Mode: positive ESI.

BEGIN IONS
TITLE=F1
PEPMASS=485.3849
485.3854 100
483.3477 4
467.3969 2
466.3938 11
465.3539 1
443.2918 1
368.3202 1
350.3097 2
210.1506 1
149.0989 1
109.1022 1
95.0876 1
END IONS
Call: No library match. No confident formula. Small ions: 109.1022 C8H13+, 95.0876 C7H11+. RT 8.8 min.

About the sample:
Species: Homo sapiens
Instrument: maXis
Preparation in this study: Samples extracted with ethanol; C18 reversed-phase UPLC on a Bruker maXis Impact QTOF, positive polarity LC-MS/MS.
Method: C18 RP-UPLC maXis Impact positive mode
Clinical group: healthy late preterm infant
Material: oral cavity swab
Tags: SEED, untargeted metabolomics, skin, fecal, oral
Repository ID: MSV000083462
